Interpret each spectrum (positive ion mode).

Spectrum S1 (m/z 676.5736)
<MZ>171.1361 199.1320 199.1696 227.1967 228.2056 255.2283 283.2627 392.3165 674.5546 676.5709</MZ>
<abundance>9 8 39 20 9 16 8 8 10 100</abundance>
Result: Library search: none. No formula scored well. tR 8.4 min.

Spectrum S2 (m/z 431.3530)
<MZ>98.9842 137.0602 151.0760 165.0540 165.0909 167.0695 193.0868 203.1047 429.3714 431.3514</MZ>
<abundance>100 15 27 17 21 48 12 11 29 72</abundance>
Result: Best ion formula, uncertain: C28H47O3+. A better scan would help confirm this. tR 8.3 min.

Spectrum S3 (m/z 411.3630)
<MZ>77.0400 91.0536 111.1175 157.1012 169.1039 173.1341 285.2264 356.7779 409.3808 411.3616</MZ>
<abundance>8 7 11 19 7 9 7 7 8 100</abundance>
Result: Best ion formula, uncertain: C29H47O+. A better scan would help confirm this. tR 9.2 min.

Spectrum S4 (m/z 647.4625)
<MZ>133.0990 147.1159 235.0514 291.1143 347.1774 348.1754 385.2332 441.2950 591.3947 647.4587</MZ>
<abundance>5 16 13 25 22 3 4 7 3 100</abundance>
<label>"" "C11H15+" "C12H12O3P+" "C16H20O3P+" "" "" "" "" "C38H56O3P+ (loss of C4H8)" "precursor"</label>
Result: [M+H]+ of C42H63O3P; best candidate, uncertain: Irgafos 168, CC(C)(C)c1ccc(OP(Oc2ccc(C(C)(C)C)cc2C(C)(C)C)Oc2ccc(C(C)(C)C)cc2C(C)(C)C)c(C(C)(C)C)c1. Likely class: Benzene and substituted derivatives. tR 9.2 min.
Possible structures for C42H63O3P [M+H]+ (probability): Irgafos 168, CC(C)(C)c1ccc(OP(Oc2ccc(C(C)(C)C)cc2C(C)(C)C)Oc2ccc(C(C)(C)C)cc2C(C)(C)C)c(C(C)(C)C)c1, p=0.67 | tris[2-tert-butyl-4-(2-methylpropyl)phenyl] phosphite, CC(C)Cc1ccc(OP(Oc2ccc(CC(C)C)cc2C(C)(C)C)Oc2ccc(CC(C)C)cc2C(C)(C)C)c(C(C)(C)C)c1, p=0.03 | none of these, p=0.30

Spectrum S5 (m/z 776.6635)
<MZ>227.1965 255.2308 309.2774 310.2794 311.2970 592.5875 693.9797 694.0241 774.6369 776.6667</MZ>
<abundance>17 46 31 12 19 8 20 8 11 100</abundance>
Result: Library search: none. No formula scored well. tR 9.3 min.

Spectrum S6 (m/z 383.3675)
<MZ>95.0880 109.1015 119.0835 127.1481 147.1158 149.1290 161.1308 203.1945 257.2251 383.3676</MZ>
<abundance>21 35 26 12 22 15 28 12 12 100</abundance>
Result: Composition C28H47+; not identified further. tR 9.4 min.

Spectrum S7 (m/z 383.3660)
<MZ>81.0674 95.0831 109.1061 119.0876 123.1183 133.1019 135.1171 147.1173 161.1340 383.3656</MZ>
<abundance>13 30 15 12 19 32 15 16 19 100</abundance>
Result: Best ion formula, uncertain: C28H47+. tR 9.4 min.

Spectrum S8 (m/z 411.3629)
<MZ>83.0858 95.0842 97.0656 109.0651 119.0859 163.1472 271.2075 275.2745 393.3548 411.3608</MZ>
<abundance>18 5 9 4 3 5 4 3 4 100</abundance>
<label>"C6H11+" "" "" "C7H9O+" "C9H11+" "C12H19+" "" "" "" "precursor"</label>
Result: Best ion formula, uncertain: C29H47O+. A better scan would help confirm this. tR 9.0 min.
Possible structures for C29H46O [M+H]+ (probability): Stigmasta-4,22-dien-3-one, CCC(C=CC(C)C1CCC2C3CCC4=CC(=O)CCC4(C)C3CCC12C)C(C)C, p=0.12 | CC(C)=C(C)CCC(C)C1CCC2C3C(C)CC4=CC(=O)CCC4(C)C3CCC12C, p=0.06 | CC=C(CCC(C)C1CCC2C3CC=C4CC(=O)CCC4(C)C3CCC12C)C(C)C, p=0.05 | Stigmasta-4,6-dien-3-one, CCC(CCC(C)C1CCC2C3C=CC4=CC(=O)CCC4(C)C3CCC12C)C(C)C, p=0.04 | C=C(C)C(C)(C)CCC(C)C1CCC2C3CCC4=CC(=O)CCC4(C)C3CCC12C, p=0.03 | none of these, p=0.70

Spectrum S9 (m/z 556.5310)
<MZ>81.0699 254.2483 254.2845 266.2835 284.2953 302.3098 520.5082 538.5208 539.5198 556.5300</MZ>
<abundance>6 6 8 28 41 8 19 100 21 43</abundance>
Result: Composition C34H70NO4+; not identified further. tR 8.3 min.

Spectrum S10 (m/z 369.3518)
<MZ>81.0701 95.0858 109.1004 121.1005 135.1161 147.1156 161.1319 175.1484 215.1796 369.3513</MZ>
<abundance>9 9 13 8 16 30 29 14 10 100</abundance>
<label>"C6H9+" "C7H11+" "C8H13+" "C9H13+" "C10H15+" "C11H15+" "C12H17+" "C13H19+ (loss of C14H26)" "C16H23+ (loss of C11H22)" "precursor"</label>
Result: [M+H-H2O]+ of C27H46O; best candidate, uncertain: Cholesterol, CC(C)CCCC(C)C1CCC2C3CC=C4CC(O)CCC4(C)C3CCC12C. Likely class: Steroids and steroid derivatives. tR 9.2 min.
Possible structures for C27H46O [M+H-H2O]+ (probability): Cholesterol, CC(C)CCCC(C)C1CCC2C3CC=C4CC(O)CCC4(C)C3CCC12C, p=0.61 | none of these, p=0.39

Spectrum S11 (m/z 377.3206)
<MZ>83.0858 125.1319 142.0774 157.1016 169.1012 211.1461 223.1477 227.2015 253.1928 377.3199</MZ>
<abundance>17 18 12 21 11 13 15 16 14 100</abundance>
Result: Best ion formula, uncertain: C28H41+. tR 8.6 min.

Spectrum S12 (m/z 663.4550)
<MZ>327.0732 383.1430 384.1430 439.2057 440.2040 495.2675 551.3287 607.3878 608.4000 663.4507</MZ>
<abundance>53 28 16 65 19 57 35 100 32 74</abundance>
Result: Composition C42H64O4P+; not identified further. A better scan would help confirm this. tR 9.4 min.

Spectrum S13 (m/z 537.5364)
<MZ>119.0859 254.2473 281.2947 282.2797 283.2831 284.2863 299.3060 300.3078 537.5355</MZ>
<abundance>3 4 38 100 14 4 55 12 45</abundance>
<label>"" "C16H32NO+" "C18H37N2+" "C18H36NO+" "" "" "C18H39N2O+" "" "precursor"</label>
Result: Tentatively N-[2-(hexadecanoylamino)ethyl]hexadecanamide, CCCCCCCCCCCCCCCC(=O)NCCNC(=O)CCCCCCCCCCCCCCC or a related isomer (C34H68N2O2, [M+H]+). tR 9.5 min.
Possible structures for C34H68N2O2 [M+H]+ (probability): N-[2-(hexadecanoylamino)ethyl]hexadecanamide, CCCCCCCCCCCCCCCC(=O)NCCNC(=O)CCCCCCCCCCCCCCC, p=0.66 | none of these, p=0.34

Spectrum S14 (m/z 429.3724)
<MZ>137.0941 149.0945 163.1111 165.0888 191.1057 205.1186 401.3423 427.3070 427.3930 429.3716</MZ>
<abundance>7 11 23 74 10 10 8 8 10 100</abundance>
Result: Composition C29H49O2+; not identified further. tR 8.9 min.

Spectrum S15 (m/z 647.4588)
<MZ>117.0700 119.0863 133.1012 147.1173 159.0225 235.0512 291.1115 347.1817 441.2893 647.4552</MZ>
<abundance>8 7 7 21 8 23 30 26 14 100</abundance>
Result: Best ion formula, uncertain: C42H64O3P+. A better scan would help confirm this. tR 9.2 min.

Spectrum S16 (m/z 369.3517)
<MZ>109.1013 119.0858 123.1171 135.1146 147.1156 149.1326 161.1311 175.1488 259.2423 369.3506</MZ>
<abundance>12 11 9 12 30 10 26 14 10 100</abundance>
<label>"C8H13+" "C9H11+" "C9H15+" "" "C11H15+" "C11H17+" "C12H17+" "" "C19H31+ (loss of C8H14)" "precursor"</label>
Result: [M+H-H2O]+ of C27H46O; best candidate, uncertain: Cholesterol, CC(C)CCCC(C)C1CCC2C3CC=C4CC(O)CCC4(C)C3CCC12C. tR 9.1 min.
Possible structures for C27H46O [M+H-H2O]+ (probability): Cholesterol, CC(C)CCCC(C)C1CCC2C3CC=C4CC(O)CCC4(C)C3CCC12C, p=0.60 | none of these, p=0.40

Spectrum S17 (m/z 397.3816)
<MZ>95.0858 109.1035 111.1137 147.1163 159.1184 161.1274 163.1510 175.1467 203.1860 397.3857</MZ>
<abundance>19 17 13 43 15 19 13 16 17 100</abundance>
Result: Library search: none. No formula scored well. Low-mass fragments fit 147.1163 C11H15+, 95.0858 C7H11+. tR 9.7 min.

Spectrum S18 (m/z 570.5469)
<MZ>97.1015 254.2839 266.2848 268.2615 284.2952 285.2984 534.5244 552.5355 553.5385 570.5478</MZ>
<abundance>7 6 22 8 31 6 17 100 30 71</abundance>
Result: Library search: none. No formula scored well. Precursor loses H2O to 552.5355, 2 H2O to 534.5244. Low-mass fragments fit 97.1015 C7H13+. tR 8.5 min.

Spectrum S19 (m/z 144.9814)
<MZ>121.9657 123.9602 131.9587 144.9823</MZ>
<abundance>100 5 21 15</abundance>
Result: Likely inorganic or metal-containing ion. tR 9.5 min.

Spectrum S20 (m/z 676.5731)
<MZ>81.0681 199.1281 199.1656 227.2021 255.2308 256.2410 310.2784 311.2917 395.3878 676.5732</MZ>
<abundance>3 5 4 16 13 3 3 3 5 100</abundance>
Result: Best ion formula, uncertain: C38H78NO8+. Another ion of the same compound would help confirm this. tR 8.4 min.

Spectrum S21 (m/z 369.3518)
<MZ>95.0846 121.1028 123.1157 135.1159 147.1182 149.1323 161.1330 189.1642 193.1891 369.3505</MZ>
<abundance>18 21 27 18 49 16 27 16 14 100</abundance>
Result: Composition C27H45+; not identified further. A better scan would help confirm this. tR 9.1 min.

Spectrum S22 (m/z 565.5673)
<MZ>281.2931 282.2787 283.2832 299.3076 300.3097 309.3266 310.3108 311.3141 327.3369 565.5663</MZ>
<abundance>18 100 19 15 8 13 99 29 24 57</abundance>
<label>"C18H37N2+" "C18H36NO+" "" "" "" "C20H41N2+" "C20H40NO+" "" "C20H43N2O+" "precursor"</label>
Result: Likely N-[2-(hexadecanoylamino)ethyl]octadecanamide, CCCCCCCCCCCCCCCCCC(=O)NCCNC(=O)CCCCCCCCCCCCCCC or a close isomer (C36H72N2O2, [M+H]+). tR 8.0 min.
Possible structures for C36H72N2O2 [M+H]+ (probability): N-[2-(hexadecanoylamino)ethyl]octadecanamide, CCCCCCCCCCCCCCCCCC(=O)NCCNC(=O)CCCCCCCCCCCCCCC, p=0.72 | none of these, p=0.28

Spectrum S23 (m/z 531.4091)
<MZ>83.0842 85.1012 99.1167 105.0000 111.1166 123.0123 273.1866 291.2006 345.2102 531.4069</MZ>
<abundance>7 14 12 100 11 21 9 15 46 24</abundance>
<label>"" "C6H13+" "C7H15+" "C3H5O2S+" "C8H15+" "" "C15H29O2S+" "" "" "precursor"</label>
Result: Tentatively CCCCCCCCCCCCOC(=O)CCSCCC(=O)OCCCCCCC(O)CCCCC or a related isomer (C30H58O5S, [M+H]+). A better scan would help confirm this. tR 8.1 min.
Possible structures for C30H58O5S [M+H]+ (probability): Didodecyl 3,3'-sulphinylbispropionate, CCCCCCCCCCCCOC(=O)CC[S+]([O-])CCC(=O)OCCCCCCCCCCCC, p=0.17 | CCCCCCCCCCCCOC(=O)CCSCCC(=O)OCCCCCCC(O)CCCCC, p=0.13 | none of these, p=0.70

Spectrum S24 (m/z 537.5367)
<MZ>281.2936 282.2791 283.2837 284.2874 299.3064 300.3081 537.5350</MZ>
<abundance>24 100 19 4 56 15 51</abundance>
<label>"C18H37N2+" "C18H36NO+" "" "" "" "" "precursor"</label>
Result: Tentatively N-[2-(hexadecanoylamino)ethyl]hexadecanamide, CCCCCCCCCCCCCCCC(=O)NCCNC(=O)CCCCCCCCCCCCCCC or a related isomer (C34H68N2O2, [M+H]+). Likely class: Fatty Acyls. A better scan would help confirm this. tR 9.5 min.
Possible structures for C34H68N2O2 [M+H]+ (probability): N-[2-(hexadecanoylamino)ethyl]hexadecanamide, CCCCCCCCCCCCCCCC(=O)NCCNC(=O)CCCCCCCCCCCCCCC, p=0.58 | none of these, p=0.42

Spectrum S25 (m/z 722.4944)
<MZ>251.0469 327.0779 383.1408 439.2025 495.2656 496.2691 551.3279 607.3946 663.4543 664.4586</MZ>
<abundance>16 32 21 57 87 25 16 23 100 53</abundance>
<label>"C12H12O4P+" "" "" "C26H32O4P+" "C30H40O4P+" "" "C34H48O4P+ (loss of C10H21NO)" "" "C42H64O4P+ (loss of C2H5NO)" "C42H65O4P+•"</label>
Result: Best ion formula, uncertain: C44H69NO5P+. tR 9.3 min.

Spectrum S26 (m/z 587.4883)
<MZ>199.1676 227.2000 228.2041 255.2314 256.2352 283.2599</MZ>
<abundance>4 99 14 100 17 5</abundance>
<label>"" "C14H27O2+" "" "C16H31O2+" "" ""</label>
Result: Best ion formula, uncertain: C34H67O7+. tR 8.6 min.

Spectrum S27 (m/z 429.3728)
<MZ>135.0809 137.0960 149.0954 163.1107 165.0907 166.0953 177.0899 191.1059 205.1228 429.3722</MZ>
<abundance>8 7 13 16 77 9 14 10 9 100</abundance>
<label>"C9H11O+" "C9H13O+" "C10H13O+" "C11H15O+" "C10H13O2+" "" "C11H13O2+" "C12H15O2+" "" "precursor"</label>
Result: Likely formula C29H48O2 ([M+H]+, ion C29H49O2+). Likely class: Prenol lipids. tR 8.2 min.
Possible structures for C29H48O2 [M+H]+ (probability): C=C(C)CCCC(C)CCCC(C)CCCC1(C)CCc2c(C)c(O)c(C)c(C)c2O1, p=0.30 | C=C(C)C(CCC(C)CCCC(C)C)CCC1(C)CCc2c(C)c(O)c(C)c(C)c2O1, p=0.03 | none of these, p=0.67

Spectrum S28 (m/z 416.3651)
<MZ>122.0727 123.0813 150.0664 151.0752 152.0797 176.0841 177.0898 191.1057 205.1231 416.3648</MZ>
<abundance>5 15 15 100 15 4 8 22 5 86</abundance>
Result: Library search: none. Ranked ion formulas (unconfirmed): C24H51NO2P+, score 0.14. tR 8.8 min.

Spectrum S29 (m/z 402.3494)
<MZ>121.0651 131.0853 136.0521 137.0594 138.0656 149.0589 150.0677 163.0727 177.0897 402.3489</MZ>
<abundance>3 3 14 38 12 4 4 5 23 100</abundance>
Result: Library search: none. Ranked ion formulas (unconfirmed): C23H49NO2P+, score 0.08. Low-mass fragments fit 131.0853 C10H11+, 121.0651 C8H9O+. tR 8.5 min.

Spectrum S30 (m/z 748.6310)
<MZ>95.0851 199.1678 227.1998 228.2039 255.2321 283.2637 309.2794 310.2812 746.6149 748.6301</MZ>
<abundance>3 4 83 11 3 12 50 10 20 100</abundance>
<label>"" "C12H23O2+" "C14H27O2+" "" "C16H31O2+" "C18H35O2+" "C20H37O2+" "" "" "precursor"</label>
Result: Likely CCCCCCCCCCCCCCCCCC(=O)OCCOCCOCCOCCOCCOCCOC(=O)CCCCCCCCCCC or a close isomer (C42H82O9, [M+NH4]+). tR 8.8 min.

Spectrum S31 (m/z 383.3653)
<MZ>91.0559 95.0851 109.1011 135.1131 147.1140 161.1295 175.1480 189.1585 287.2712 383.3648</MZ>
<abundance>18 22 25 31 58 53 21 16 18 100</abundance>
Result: Composition C28H47+; not identified further. A better scan would help confirm this. tR 9.4 min.

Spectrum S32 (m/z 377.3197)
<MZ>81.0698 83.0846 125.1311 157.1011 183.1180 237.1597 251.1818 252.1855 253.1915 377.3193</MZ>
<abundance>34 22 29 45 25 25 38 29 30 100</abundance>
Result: Best ion formula, uncertain: C28H41+. A better scan would help confirm this. tR 8.7 min.

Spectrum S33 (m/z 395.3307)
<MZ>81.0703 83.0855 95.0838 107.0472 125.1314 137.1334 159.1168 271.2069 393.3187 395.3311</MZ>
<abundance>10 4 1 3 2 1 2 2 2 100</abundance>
<label>"C6H9+" "C6H11+" "" "" "C9H17+" "" "C12H15+" "" "" "precursor"</label>
Result: Best ion formula, uncertain: C28H43O+. tR 8.6 min.
Possible structures (probability): Cerevisterol, CC(C)C(C)C=CC(C)C1CCC2C3=CC(O)C4(O)CC(O)CCC4(C)C3CCC21C as [M+H-2H2O]+, p=0.25 | CC(C)C(C)C=CC(C)C1CCC2C3=CC(=O)C45CC4CCC5(C)C3CCC21C as [M+H]+, p=0.11 | Hatomasterol, CC(C)C(C)C=CC(C)C1CCC2C3C(O)C(O)C45CC(O)CCC4(C5)C3CCC12C as [M+H-2H2O]+, p=0.06 | CC(C)C(C)C=CC(C)C1CCC2C3=CC(=O)C4CC=CCC4(C)C3CCC21C as [M+H]+, p=0.05 | none of these, p=0.53

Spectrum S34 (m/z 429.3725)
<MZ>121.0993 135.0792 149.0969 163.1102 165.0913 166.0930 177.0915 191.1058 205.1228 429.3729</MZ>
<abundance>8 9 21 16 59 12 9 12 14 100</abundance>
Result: Composition C29H49O2+; not identified further. A better scan would help confirm this. tR 8.2 min.

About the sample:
Source: Homo sapiens
Acquired on: maXis
Study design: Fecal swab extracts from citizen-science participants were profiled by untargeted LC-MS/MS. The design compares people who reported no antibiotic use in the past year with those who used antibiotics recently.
Material: feces (swab extract)
Method: RP C18 LC-MS/MS positive, maXis qTOF
Extract: 90% ethanol
Data set: AMG 500 antibiotics 09222016
MassIVE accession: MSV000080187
